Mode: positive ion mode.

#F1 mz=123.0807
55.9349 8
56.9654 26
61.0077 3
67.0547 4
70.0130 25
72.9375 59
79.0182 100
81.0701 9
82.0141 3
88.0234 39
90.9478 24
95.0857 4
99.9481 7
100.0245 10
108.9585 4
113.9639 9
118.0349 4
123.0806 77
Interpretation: Peaks explained: 81.0701 C6H9+, 79.0182 C5H3O+, 67.0547 C5H7+. C8H11O+; most likely C8H10O as [M+H]+. No structure assigned. Retention time: 5.2 min.

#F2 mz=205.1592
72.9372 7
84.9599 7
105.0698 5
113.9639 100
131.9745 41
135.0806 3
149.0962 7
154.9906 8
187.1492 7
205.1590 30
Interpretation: Peaks explained: 187.1492 C14H19+, 149.0962 C10H13O+, 105.0698 C8H9+. Ion formula probably C14H21O+. Much of the strong signal is not assigned to this ion. Retention time: 5.3 min.

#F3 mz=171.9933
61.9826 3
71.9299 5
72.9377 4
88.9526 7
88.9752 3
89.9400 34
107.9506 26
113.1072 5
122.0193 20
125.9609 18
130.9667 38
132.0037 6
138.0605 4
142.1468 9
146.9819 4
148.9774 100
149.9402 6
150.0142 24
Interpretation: Likely inorganic or metal-containing ion. Confidence 0.80. Retention time: 5.3 min.

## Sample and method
Sample origin: Pseudomonas psychrophila
Acquired on: Q Exactive
Preparation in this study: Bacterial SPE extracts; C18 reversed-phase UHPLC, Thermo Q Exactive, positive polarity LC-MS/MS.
Method: C18 RP, positive, Q Exactive
Study: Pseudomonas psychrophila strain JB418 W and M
